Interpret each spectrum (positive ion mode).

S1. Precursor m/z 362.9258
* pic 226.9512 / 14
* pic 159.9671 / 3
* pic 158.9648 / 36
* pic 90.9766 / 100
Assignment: Probably not a sample metabolite as such: salt cluster ion, C5H5O10Na6+. Retention time: 23.5 min.

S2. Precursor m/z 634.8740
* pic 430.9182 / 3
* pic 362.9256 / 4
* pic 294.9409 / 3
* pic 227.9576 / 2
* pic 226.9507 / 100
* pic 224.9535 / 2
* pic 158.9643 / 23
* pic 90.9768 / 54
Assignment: Reads as inorganic or metal-containing ion. Retention time: 23.5 min.

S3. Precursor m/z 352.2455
* pic 235.1316 / 6 "C12H20NaO3+ (loss of C6H15NO)"
* pic 211.1125 / 8
* pic 210.1109 / 10 "C9H17NNaO3+ (loss of C9H18O)"
* pic 195.1191 / 10
* pic 194.1159 / 80 "C9H17NNaO2+ (loss of C9H18O2)"
* pic 165.1131 / 25 "C7H17O4+ (loss of C11H18NNa)"
* pic 158.9650 / 17
* pic 151.0927 / 9
* pic 150.0901 / 24
* pic 123.0440 / 6 "C7H7O2+"
* pic 122.0596 / 8 "C7H8NO+"
* pic 109.0503 / 7 "C3H9O4+"
* pic 108.0423 / 13 "C4H7NNaO+"
* pic 95.0353 / 15
* pic 94.0259 / 24 "C3H5NNaO+"
* pic 90.9775 / 20
* pic 81.0178 / 100 "CH5O4+"
* pic 80.9471 / 28
Assignment: C18H35NNaO4+; most likely C18H35NO4 as [M+Na]+. No structure assigned. Retention time: 23.6 min.
Candidates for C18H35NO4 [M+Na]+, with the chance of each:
- CCCCCCCCC1OOC(CCCCCCCC(N)=O)O1 (in silico): 0.19
- other: 0.81

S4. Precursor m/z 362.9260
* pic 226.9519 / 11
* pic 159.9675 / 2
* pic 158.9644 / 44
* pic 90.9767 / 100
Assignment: Probably not a sample metabolite as such: salt cluster ion, C5H5O10Na6+. Retention time: 23.5 min.

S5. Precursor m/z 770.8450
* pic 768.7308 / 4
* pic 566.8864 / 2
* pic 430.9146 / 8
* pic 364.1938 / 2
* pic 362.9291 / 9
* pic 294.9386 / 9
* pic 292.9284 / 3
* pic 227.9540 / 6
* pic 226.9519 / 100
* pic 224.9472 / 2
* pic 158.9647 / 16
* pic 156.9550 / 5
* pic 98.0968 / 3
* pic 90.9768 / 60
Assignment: Probably not a sample metabolite as such: salt cluster ion, C8H15O23P2Na10+. Retention time: 23.6 min.

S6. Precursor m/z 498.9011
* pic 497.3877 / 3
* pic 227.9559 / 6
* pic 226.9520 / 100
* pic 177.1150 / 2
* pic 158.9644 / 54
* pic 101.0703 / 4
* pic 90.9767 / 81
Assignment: Probably not a sample metabolite as such: salt cluster ion, C7H3O10F6Na6+. Retention time: 23.6 min.

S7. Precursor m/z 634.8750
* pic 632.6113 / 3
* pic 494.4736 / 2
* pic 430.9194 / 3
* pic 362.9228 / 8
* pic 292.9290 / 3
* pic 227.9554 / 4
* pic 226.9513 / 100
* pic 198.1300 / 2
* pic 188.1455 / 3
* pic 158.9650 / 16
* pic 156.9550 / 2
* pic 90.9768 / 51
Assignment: Reads as inorganic or metal-containing ion. Retention time: 23.6 min.

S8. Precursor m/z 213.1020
* pic 213.1024 / 100 "C13H13N2O+ (precursor)"
* pic 199.0810 / 6
* pic 198.1100 / 3
* pic 198.0794 / 33 "C12H10N2O+•"
* pic 178.1137 / 3
* pic 171.0856 / 4
* pic 170.0851 / 25
* pic 169.0760 / 35 "C11H9N2+ (loss of C2H4O)"
* pic 168.0659 / 3
* pic 155.0621 / 3
* pic 145.0835 / 5
* pic 144.0795 / 9
* pic 141.0727 / 3
* pic 129.0598 / 3
* pic 129.0519 / 3
* pic 128.0489 / 5 "C9H6N+ (loss of C4H7NO)"
* pic 102.0493 / 4
* pic 89.0354 / 3
Assignment: C13H13N2O+; most likely C13H12N2O as [M+H]+. No structure assigned. A better scan would help confirm this. Retention time: 23.5 min.
Candidates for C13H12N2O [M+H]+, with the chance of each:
- Harmine, COc1ccc2c(c1)[nH]c1c(C)nccc12: 0.39
- 6-Methoxyharman, COc1ccc2[nH]c3c(C)nccc3c2c1: 0.10
- other: 0.51

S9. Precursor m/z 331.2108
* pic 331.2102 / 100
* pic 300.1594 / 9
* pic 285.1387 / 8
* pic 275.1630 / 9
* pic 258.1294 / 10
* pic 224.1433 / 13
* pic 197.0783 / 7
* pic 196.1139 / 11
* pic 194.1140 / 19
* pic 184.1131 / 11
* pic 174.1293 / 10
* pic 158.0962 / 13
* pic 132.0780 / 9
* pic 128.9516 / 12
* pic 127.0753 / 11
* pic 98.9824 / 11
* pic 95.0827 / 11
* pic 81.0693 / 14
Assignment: Tentative composition C17H31O6+. This spectrum alone may not be enough to confirm it. Retention time: 23.6 min.

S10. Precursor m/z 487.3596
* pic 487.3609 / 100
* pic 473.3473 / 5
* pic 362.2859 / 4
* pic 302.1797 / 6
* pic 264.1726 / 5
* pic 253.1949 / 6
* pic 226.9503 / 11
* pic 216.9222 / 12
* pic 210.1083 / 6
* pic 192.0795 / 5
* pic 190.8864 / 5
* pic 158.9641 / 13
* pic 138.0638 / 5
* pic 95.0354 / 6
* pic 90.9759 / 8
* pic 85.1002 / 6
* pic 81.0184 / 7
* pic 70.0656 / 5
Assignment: Fragments with one fitting formula: 85.1002 C6H13+, 70.0656 C4H8N+. Retention time: 23.6 min.

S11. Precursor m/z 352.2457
* pic 352.2407 / 6
* pic 296.1512 / 5
* pic 210.1100 / 11 "C9H17NNaO3+ (loss of C9H18O)"
* pic 195.1245 / 7
* pic 194.1156 / 60 "C9H17NNaO2+ (loss of C9H18O2)"
* pic 171.1495 / 6
* pic 165.1121 / 22 "C7H17O4+ (loss of C11H18NNa)"
* pic 150.0905 / 17 "C9H12NO+"
* pic 136.0731 / 5 "C6H11NNaO+"
* pic 123.0792 / 5
* pic 122.0594 / 13 "C7H8NO+"
* pic 108.0426 / 8 "C4H7NNaO+"
* pic 97.0672 / 5
* pic 94.0262 / 24 "C3H5NNaO+"
* pic 90.9760 / 12
* pic 81.0178 / 100 "CH5O4+"
* pic 80.9476 / 25
* pic 59.0501 / 6 "C3H7O+"
Assignment: C18H35NNaO4+; most likely C18H35NO4 as [M+Na]+. No structure assigned. Retention time: 23.6 min.
Candidates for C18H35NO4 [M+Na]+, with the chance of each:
- CCCCCCCCC1OOC(CCCCCCCC(N)=O)O1 (in silico): 0.19
- other: 0.81

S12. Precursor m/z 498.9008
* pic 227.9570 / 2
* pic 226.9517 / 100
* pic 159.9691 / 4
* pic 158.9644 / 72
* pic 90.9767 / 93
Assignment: Probably not a sample metabolite as such: salt cluster ion, C7H3O10F6Na6+. Retention time: 23.6 min.

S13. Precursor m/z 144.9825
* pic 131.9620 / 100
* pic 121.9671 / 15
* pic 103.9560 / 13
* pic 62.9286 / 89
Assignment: Reads as inorganic or metal-containing ion. Retention time: 23.5 min.

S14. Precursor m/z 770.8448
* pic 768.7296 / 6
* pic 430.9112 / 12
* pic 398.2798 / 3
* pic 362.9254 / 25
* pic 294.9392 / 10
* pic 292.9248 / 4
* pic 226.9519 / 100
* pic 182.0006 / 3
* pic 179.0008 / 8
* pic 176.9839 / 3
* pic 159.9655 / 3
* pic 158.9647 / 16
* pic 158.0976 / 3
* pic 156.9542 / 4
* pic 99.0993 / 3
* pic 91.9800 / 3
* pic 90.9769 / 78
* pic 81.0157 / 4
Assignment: Probably not a sample metabolite as such: salt cluster ion, C8H15O23P2Na10+. Retention time: 23.6 min.

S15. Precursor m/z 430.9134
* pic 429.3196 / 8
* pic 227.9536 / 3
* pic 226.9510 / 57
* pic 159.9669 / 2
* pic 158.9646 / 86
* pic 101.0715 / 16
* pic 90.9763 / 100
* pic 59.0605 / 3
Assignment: Probably not a sample metabolite as such: salt cluster ion, C6H6O12Na7+. Retention time: 23.5 min.

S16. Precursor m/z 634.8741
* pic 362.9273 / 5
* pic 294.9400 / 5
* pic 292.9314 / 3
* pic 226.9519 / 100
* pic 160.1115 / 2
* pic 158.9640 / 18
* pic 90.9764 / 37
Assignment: Reads as inorganic or metal-containing ion. Retention time: 23.6 min.

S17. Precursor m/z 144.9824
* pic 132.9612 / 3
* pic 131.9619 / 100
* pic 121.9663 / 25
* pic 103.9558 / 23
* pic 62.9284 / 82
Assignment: Reads as inorganic or metal-containing ion. Retention time: 23.5 min.

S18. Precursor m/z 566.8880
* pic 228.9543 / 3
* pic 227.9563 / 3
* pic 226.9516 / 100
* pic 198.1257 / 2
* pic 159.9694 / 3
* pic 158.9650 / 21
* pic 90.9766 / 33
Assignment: Reads as inorganic or metal-containing ion. Retention time: 23.5 min.

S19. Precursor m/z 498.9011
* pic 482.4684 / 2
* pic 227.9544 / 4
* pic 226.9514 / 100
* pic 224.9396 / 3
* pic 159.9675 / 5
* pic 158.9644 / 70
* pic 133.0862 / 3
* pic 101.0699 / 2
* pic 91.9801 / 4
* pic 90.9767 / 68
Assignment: Probably not a sample metabolite as such: salt cluster ion, C7H3O10F6Na6+. Retention time: 23.6 min.

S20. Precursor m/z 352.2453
* pic 210.1108 / 10 "C9H17NNaO3+ (loss of C9H18O)"
* pic 195.1198 / 9
* pic 194.1150 / 43 "C9H17NNaO2+ (loss of C9H18O2)"
* pic 192.0966 / 5
* pic 181.0848 / 5
* pic 165.1122 / 16 "C7H17O4+ (loss of C11H18NNa)"
* pic 158.9634 / 6
* pic 150.0902 / 10
* pic 136.0718 / 6
* pic 123.0424 / 5 "C5H8NaO2+"
* pic 122.0585 / 6 "C5H9NNaO+"
* pic 108.0414 / 9 "C4H7NNaO+"
* pic 95.0333 / 5
* pic 94.0270 / 31 "C3H5NNaO+"
* pic 90.9762 / 11
* pic 82.0214 / 5
* pic 81.0177 / 100 "CH5O4+"
* pic 80.9471 / 11
Assignment: C18H35NNaO4+; most likely C18H35NO4 as [M+Na]+. No structure assigned. Retention time: 23.6 min.
Candidates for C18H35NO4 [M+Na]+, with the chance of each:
- CCCCCCCCC1OOC(CCCCCCCC(N)=O)O1 (in silico): 0.19
- other: 0.81

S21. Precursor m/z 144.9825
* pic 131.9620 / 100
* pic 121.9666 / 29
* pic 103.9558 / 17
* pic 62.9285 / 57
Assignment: Reads as inorganic or metal-containing ion. Retention time: 23.6 min.

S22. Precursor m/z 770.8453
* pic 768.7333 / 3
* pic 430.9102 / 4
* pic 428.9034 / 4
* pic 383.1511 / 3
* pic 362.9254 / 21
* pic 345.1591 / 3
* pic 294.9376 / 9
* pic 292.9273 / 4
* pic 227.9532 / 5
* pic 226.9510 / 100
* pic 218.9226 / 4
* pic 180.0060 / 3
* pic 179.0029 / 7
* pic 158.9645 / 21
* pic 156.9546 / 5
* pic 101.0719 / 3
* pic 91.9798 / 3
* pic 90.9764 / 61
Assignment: Probably not a sample metabolite as such: salt cluster ion, C8H15O23P2Na10+. Retention time: 23.6 min.

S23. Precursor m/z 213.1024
* pic 213.1037 / 100 "C13H13N2O+ (precursor)"
* pic 199.0802 / 3
* pic 198.0784 / 47 "C12H10N2O+•"
* pic 171.0904 / 6
* pic 170.0828 / 39
* pic 169.0766 / 76 "C11H9N2+ (loss of C2H4O)"
* pic 169.0486 / 5
* pic 156.0829 / 4
* pic 155.0608 / 10 "C10H7N2+ (loss of C3H6O)"
* pic 154.0397 / 4
* pic 144.0844 / 7
* pic 129.0443 / 5 "C8H5N2+ (loss of C5H8O)"
* pic 128.0511 / 4
* pic 117.0594 / 3
* pic 115.0568 / 11
* pic 105.0597 / 4
* pic 95.0829 / 4
* pic 51.0236 / 5 "C4H3+ (loss of C9H10N2O)"
Assignment: C13H13N2O+; most likely C13H12N2O as [M+H]+. No structure assigned. A better scan would help confirm this. Retention time: 23.5 min.
Candidates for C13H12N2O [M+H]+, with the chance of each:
- Harmine, COc1ccc2c(c1)[nH]c1c(C)nccc12: 0.39
- 6-Methoxyharman, COc1ccc2[nH]c3c(C)nccc3c2c1: 0.07
- 7-methoxy-1-methyl-2H-pyrido[3,4-b]indole, COc1ccc2c3cc[nH]c(C)c-3nc2c1: 0.04
- other: 0.50

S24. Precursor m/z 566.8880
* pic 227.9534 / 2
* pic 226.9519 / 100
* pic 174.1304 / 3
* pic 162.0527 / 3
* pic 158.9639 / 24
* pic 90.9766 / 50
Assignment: Reads as inorganic or metal-containing ion. Retention time: 23.6 min.

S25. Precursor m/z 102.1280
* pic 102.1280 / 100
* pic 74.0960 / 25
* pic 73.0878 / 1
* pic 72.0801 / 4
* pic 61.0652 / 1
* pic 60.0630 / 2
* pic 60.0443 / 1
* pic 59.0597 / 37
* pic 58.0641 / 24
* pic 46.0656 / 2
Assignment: Composition C6H16N+; not identified further. A better scan would help confirm this. Retention time: 23.6 min.

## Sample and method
Organism: Pseudomonas aeruginosa
Instrument: timsTOF Pro
Preparation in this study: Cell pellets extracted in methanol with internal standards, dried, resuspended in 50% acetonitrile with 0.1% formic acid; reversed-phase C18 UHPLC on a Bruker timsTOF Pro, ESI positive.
Extract: methanol
Medium: LB medium
Method: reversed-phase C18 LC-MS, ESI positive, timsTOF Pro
Time: grown to OD600 about 2
Material: bacterial cell pellet
Strain: isolate F1764
Study: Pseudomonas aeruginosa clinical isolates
